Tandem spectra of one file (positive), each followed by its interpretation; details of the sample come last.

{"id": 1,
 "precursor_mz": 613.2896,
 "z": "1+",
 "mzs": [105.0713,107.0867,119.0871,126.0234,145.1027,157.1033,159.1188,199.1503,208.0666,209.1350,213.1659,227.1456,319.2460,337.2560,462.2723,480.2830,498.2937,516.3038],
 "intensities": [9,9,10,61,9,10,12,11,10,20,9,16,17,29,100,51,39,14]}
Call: Tentatively 3-Sulfocholyltaurine, CC(CCC(=O)NCCS(=O)(=O)O)C1CCC2C3C(O)CC4CC(OS(=O)(=O)O)CCC4(C)C3CC(O)C12C or a related isomer (C26H45NO10S2, [M+NH4]+). Class: Steroids and steroid derivatives. (p = 0.52). It comes off at 5.3 min.
Structure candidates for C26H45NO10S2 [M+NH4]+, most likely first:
- 3-Sulfocholyltaurine, CC(CCC(=O)NCCS(=O)(=O)O)C1CCC2C3C(O)CC4CC(OS(=O)(=O)O)CCC4(C)C3CC(O)C12C: 0.26
- CC(CCC(=O)NCCS(=O)(=O)O)C1CCC2C3C(OS(=O)(=O)O)CC4CC(O)CCC4(C)C3CC(O)C12C: 0.16
- not listed: 0.58
Assigned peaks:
- 498.2937 C23H48NO6S2+
- 227.1456 C13H23OS+
- 209.1350 C13H21S+
- 199.1503 C12H23S+
- 159.1188 C9H19S+
- 157.1033 C9H17S+
- 145.1027 C11H13+
- 126.0234 C2H8NO3S+
- 119.0871 C9H11+
- 107.0867 C8H11+
- 105.0713 C8H9+

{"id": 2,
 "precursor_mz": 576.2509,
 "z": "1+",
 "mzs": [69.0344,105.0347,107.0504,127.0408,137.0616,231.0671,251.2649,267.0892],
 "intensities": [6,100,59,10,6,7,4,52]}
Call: Best ion formula, uncertain: C29H38NO11+. (p = 0.69). It comes off at 5.3 min.
Assigned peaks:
- 231.0671 C13H11O4+
- 107.0504 C7H7O+
- 105.0347 C7H5O+
- 69.0344 C4H5O+

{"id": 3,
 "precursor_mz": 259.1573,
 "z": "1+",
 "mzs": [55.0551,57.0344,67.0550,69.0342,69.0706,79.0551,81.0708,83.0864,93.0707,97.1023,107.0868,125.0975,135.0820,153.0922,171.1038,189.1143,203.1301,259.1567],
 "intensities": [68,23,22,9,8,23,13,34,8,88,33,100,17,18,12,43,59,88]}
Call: Likely formula C13H22O5 ([M+H]+, ion C13H23O5+). A better scan would help confirm this. (p = 0.73). It comes off at 5.2 min.
Structure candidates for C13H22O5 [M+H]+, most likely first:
- COC(=O)CCCCCCCC(=O)OCC1CO1 (in silico): 0.04
- 9-[(3-methyloxiran-2-yl)methoxy]-9-oxononanoic acid, CC1OC1COC(=O)CCCCCCCC(=O)O: 0.03
- 10-(oxiran-2-ylmethoxy)-10-oxodecanoic acid, O=C(O)CCCCCCCCC(=O)OCC1CO1: 0.03
- not listed: 0.90
Assigned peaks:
- 259.1567 C13H23O5+ precursor
- 153.0922 C9H13O2+
- 135.0820 C9H11O+
- 125.0975 C8H13O+
- 107.0868 C8H11+
- 97.1023 C7H13+
- 93.0707 C7H9+
- 83.0864 C6H11+
- 81.0708 C6H9+
- 79.0551 C6H7+
- 69.0706 C5H9+
- 69.0342 C4H5O+
- 67.0550 C5H7+
- 57.0344 C3H5O+
- 55.0551 C4H7+

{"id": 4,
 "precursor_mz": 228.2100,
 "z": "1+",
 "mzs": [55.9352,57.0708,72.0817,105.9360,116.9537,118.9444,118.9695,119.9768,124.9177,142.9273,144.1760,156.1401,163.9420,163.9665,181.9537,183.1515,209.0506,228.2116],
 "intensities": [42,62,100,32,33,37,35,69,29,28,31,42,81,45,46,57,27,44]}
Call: Composition C12H26N3O+; not identified further. A better scan would help confirm this. It comes off at 5.1 min.

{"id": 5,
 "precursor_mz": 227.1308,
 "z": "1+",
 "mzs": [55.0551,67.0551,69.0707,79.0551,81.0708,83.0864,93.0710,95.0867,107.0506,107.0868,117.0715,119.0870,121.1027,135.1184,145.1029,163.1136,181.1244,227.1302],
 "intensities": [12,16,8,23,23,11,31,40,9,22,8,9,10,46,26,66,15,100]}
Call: Likely formula C12H18O4 ([M+H]+, ion C12H19O4+). A better scan would help confirm this. (p = 0.85). It comes off at 5.2 min.
Assigned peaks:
- 227.1302 C12H19O4+ precursor
- 135.1184 C10H15+ loss of C2H4O4
- 121.1027 C9H13+
- 119.0870 C9H11+
- 117.0715 C9H9+
- 107.0868 C8H11+
- 107.0506 C7H7O+
- 95.0867 C7H11+
- 93.0710 C7H9+
- 83.0864 C6H11+
- 81.0708 C6H9+
- 79.0551 C6H7+
- 69.0707 C5H9+
- 67.0551 C5H7+
- 55.0551 C4H7+

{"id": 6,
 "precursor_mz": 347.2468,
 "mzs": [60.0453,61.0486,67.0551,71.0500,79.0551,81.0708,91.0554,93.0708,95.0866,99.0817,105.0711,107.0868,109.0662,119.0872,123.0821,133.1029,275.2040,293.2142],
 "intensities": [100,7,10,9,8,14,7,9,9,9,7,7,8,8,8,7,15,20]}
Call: Best ion formula, uncertain: C18H35O6+. A better scan would help confirm this. Some main peaks are unassigned, so the spectrum may be mixed. It comes off at 5.0 min.

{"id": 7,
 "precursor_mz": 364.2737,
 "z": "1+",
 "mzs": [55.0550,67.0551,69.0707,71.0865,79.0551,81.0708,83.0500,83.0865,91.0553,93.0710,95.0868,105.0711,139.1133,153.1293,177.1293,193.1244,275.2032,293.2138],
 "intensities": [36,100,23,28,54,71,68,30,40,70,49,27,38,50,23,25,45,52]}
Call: Best ion formula, uncertain: C18H38NO6+. Another ion of the same compound would help confirm this. (p = 0.78). It comes off at 5.1 min.
Assigned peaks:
- 293.2138 C18H29O3+ loss of H9NO3
- 275.2032 C18H27O2+ loss of H11NO4
- 139.1133 C9H15O+
- 105.0711 C8H9+
- 95.0868 C7H11+
- 93.0710 C7H9+
- 91.0553 C7H7+
- 83.0865 C6H11+
- 83.0500 C5H7O+
- 81.0708 C6H9+
- 79.0551 C6H7+
- 71.0865 C5H11+
- 69.0707 C5H9+
- 67.0551 C5H7+
- 55.0550 C4H7+

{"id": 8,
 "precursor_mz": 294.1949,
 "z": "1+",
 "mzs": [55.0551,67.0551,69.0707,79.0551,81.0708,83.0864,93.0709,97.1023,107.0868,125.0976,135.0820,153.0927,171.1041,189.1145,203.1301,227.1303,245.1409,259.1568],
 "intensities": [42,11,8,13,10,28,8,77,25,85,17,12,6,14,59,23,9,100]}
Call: Composition C13H28NO6+; not identified further. A better scan would help confirm this. (p = 0.91). It comes off at 5.2 min.
Assigned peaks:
- 245.1409 C12H21O5+ loss of CH7NO
- 135.0820 C9H11O+
- 125.0976 C8H13O+
- 107.0868 C8H11+
- 97.1023 C7H13+
- 93.0709 C7H9+
- 83.0864 C6H11+
- 81.0708 C6H9+
- 79.0551 C6H7+
- 69.0707 C5H9+
- 67.0551 C5H7+
- 55.0551 C4H7+

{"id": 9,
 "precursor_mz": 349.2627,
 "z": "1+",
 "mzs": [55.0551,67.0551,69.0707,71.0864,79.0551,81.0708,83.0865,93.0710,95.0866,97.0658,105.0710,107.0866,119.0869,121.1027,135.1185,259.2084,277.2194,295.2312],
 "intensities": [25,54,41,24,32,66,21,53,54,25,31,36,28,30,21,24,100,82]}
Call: Likely formula C18H36O6 ([M+H]+, ion C18H37O6+). Class: Fatty Acyls. (p = 0.98). It comes off at 5.1 min.
Structure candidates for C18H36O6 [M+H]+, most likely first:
- 9,10,12,13-Tetrahydroxyoctadecanoic acid, CCCCCC(O)C(O)CC(O)C(O)CCCCCCCC(=O)O: 0.19
- O=C(O)CCCCCCCC(O)CCC(O)C(O)CCCCCO (in silico): 0.05
- not listed: 0.76
Assigned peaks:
- 135.1185 C10H15+
- 121.1027 C9H13+
- 119.0869 C9H11+
- 107.0866 C8H11+
- 105.0710 C8H9+
- 97.0658 C6H9O+
- 95.0866 C7H11+
- 93.0710 C7H9+
- 83.0865 C6H11+
- 81.0708 C6H9+
- 79.0551 C6H7+
- 71.0864 C5H11+
- 69.0707 C5H9+
- 67.0551 C5H7+
- 55.0551 C4H7+

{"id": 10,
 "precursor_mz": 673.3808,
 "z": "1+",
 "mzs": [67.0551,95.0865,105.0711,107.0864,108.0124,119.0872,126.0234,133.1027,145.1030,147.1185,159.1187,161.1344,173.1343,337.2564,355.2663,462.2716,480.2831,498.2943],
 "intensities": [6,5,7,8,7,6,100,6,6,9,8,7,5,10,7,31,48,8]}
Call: Low-mass fragments fit 107.0864 C8H11+, 95.0865 C7H11+, 67.0551 C5H7+. It comes off at 5.3 min.

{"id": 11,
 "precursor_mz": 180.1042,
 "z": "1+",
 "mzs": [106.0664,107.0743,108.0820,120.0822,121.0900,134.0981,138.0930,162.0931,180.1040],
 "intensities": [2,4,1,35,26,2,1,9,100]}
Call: Likely formula C10H13NO2 ([M+H]+, ion C10H14NO2+). Class: Pyridines and derivatives. (p = 0.81). It comes off at 5.3 min.
Assigned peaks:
- 180.1040 C10H14NO2+ precursor
- 162.0931 C10H12NO+ loss of H2O
- 134.0981 C9H12N+ loss of CH2O2
- 120.0822 C8H10N+ loss of C2H4O2
- 106.0664 C7H8N+ loss of C3H6O2

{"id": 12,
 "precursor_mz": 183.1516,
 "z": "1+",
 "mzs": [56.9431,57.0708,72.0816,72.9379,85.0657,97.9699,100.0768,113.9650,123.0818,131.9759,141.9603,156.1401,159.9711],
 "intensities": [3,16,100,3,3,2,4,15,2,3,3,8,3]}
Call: Low-mass fragments fit 72.0816 C4H10N+, 57.0708 C4H9+. It comes off at 5.2 min.

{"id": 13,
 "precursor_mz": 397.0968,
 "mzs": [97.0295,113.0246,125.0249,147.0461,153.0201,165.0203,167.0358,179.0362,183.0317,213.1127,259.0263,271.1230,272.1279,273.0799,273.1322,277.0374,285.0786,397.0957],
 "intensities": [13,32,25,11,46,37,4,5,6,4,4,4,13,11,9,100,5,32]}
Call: Low-mass fragments fit 113.0246 C5H5O3+. Formula candidates: C18H21O8S+ (95% of fragment height); C19H17N4O4S+ (100% of fragment height). It comes off at 5.0 min.

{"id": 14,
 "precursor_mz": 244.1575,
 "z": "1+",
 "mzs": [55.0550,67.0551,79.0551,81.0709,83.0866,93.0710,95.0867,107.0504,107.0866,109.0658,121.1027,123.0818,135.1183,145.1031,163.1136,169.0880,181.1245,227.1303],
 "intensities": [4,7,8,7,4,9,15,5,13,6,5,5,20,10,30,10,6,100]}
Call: Best ion formula, uncertain: C12H22NO4+. Another ion of the same compound would help confirm this. It comes off at 5.2 min.

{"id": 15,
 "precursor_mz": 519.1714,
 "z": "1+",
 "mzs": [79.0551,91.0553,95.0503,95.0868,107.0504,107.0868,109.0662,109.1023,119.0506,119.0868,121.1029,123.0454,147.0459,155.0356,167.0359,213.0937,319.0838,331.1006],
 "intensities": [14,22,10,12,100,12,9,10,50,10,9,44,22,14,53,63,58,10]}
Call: Likely formula C29H26O9 ([M+H]+, ion C29H27O9+). (p = 0.78). It comes off at 5.3 min.
Assigned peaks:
- 331.1006 C14H19O9+
- 319.0838 C16H15O7+
- 155.0356 C7H7O4+
- 123.0454 C7H7O2+
- 119.0868 C9H11+
- 119.0506 C8H7O+
- 109.1023 C8H13+
- 109.0662 C7H9O+
- 107.0868 C8H11+
- 107.0504 C7H7O+
- 95.0868 C7H11+
- 95.0503 C6H7O+
- 91.0553 C7H7+
- 79.0551 C6H7+

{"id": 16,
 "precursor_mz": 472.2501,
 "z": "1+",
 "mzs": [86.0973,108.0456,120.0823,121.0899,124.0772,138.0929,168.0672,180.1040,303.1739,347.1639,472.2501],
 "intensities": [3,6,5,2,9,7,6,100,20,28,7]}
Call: Best ion formula, uncertain: C25H34N3O6+. A better scan would help confirm this. Some main peaks are unassigned, so the spectrum may be mixed. It comes off at 5.0 min.

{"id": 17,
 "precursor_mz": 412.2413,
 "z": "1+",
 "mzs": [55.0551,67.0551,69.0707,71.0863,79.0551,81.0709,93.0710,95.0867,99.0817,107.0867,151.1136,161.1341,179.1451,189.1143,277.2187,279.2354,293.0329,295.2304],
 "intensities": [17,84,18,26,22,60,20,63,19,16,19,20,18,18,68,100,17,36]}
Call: Best ion formula, uncertain: C18H38NO7S+. A better scan would help confirm this. (p = 0.65). It comes off at 5.1 min.
Assigned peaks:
- 277.2187 C15H33O2S+
- 161.1341 C12H17+
- 107.0867 C8H11+
- 99.0817 C6H11O+
- 95.0867 C7H11+
- 93.0710 C7H9+
- 81.0709 C6H9+
- 79.0551 C6H7+
- 71.0863 C5H11+
- 69.0707 C5H9+
- 67.0551 C5H7+
- 55.0551 C4H7+

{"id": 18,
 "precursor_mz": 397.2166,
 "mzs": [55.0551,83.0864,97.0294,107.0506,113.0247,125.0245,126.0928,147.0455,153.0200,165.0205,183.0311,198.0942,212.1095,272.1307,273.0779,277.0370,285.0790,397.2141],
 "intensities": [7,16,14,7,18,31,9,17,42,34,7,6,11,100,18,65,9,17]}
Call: Best ion formula, uncertain: C23H29N2O4+. A better scan would help confirm this. (p = 0.80). It comes off at 5.2 min.
Assigned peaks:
- 397.2141 C23H29N2O4+ precursor
- 272.1307 C16H18NO3+
- 147.0455 C9H7O2+
- 126.0928 C7H12NO+
- 125.0245 C6H5O3+
- 113.0247 C5H5O3+
- 107.0506 C7H7O+
- 97.0294 C5H5O2+
- 83.0864 C6H11+
- 55.0551 C4H7+

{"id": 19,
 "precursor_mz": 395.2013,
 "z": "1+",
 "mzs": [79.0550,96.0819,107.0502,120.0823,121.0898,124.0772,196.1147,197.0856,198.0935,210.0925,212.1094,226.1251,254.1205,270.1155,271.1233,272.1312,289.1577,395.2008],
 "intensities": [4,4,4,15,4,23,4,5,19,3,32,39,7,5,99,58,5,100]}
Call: Low-mass fragments fit 124.0772 C7H10NO+. Formula candidates: C20H31N2O4S+ (100% of fragment height). It comes off at 5.1 min.

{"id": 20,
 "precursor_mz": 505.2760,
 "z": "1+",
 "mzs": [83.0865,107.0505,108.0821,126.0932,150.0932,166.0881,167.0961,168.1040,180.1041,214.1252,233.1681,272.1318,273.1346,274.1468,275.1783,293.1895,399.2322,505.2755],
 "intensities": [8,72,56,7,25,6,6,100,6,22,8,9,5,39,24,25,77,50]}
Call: Best ion formula, uncertain: C30H37N2O5+. A better scan would help confirm this. (p = 0.71). It comes off at 5.0 min.
Assigned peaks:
- 505.2755 C30H37N2O5+ precursor
- 399.2322 C28H31O2+
- 293.1895 C21H25O+
- 108.0821 C7H10N+
- 107.0505 C7H7O+
- 83.0865 C6H11+

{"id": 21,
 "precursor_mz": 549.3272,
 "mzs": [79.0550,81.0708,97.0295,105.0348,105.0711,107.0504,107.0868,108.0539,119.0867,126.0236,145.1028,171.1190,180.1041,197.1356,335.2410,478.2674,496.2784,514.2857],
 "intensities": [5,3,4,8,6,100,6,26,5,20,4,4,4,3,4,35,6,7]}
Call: Likely formula C26H45NO8S ([M+NH4]+, ion C26H49N2O8S+). Class: Steroids and steroid derivatives. A better scan would help confirm this. (p = 0.81). It comes off at 5.1 min.
Assigned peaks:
- 514.2857 C26H44NO7S+ loss of H2O + NH3
- 180.1041 C7H18NO2S+
- 126.0236 C2H8NO3S+
- 119.0867 C9H11+
- 107.0868 C8H11+
- 107.0504 C7H7O+
- 105.0711 C8H9+
- 105.0348 C7H5O+
- 79.0550 C6H7+

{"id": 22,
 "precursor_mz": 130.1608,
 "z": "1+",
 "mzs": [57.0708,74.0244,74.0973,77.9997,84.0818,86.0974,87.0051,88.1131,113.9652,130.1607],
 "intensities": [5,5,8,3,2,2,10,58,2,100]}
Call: Losses from the precursor: C3H6 to 88.1131, C4H8 to 74.0973. Low-mass fragments fit 88.1131 C5H14N+, 74.0973 C4H12N+, 57.0708 C4H9+. It comes off at 5.0 min.

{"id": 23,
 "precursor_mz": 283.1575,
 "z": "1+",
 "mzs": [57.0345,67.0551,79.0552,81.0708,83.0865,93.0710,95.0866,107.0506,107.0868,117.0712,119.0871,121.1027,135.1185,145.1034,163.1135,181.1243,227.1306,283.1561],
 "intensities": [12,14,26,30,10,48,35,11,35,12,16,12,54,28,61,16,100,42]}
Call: Likely formula C15H22O5 ([M+H]+, ion C15H23O5+). It comes off at 5.0 min.

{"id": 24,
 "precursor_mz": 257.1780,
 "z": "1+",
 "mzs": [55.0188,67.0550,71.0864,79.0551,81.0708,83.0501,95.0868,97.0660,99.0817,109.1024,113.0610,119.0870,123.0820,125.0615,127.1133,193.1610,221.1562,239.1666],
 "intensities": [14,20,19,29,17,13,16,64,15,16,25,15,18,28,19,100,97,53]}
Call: Likely formula C14H24O4 ([M+H]+, ion C14H25O4+). (p = 0.93). It comes off at 5.2 min.
Assigned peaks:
- 239.1666 C14H23O3+ loss of H2O
- 127.1133 C8H15O+
- 123.0820 C8H11O+
- 119.0870 C9H11+
- 113.0610 C6H9O2+
- 109.1024 C8H13+
- 99.0817 C6H11O+
- 97.0660 C6H9O+
- 95.0868 C7H11+
- 83.0501 C5H7O+
- 81.0708 C6H9+
- 79.0551 C6H7+
- 71.0864 C5H11+
- 67.0550 C5H7+
- 55.0188 C3H3O+

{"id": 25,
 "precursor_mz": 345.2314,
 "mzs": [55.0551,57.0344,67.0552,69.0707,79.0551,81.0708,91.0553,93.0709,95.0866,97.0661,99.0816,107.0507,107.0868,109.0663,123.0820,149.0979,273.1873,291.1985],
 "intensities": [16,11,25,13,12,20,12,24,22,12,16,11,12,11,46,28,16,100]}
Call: Best ion formula, uncertain: C18H33O6+. Another ion of the same compound would help confirm this. (p = 0.73). It comes off at 5.0 min.
Assigned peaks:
- 291.1985 C18H27O3+ loss of 3 H2O
- 273.1873 C18H25O2+ loss of H8O4
- 123.0820 C8H11O+
- 109.0663 C7H9O+
- 107.0868 C8H11+
- 107.0507 C7H7O+
- 99.0816 C6H11O+
- 97.0661 C6H9O+
- 95.0866 C7H11+
- 93.0709 C7H9+
- 91.0553 C7H7+
- 81.0708 C6H9+
- 79.0551 C6H7+
- 69.0707 C5H9+
- 67.0552 C5H7+
- 57.0344 C3H5O+
- 55.0551 C4H7+

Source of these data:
Organism or sample type: Mus musculus
Acquired on: Q Exactive
Project: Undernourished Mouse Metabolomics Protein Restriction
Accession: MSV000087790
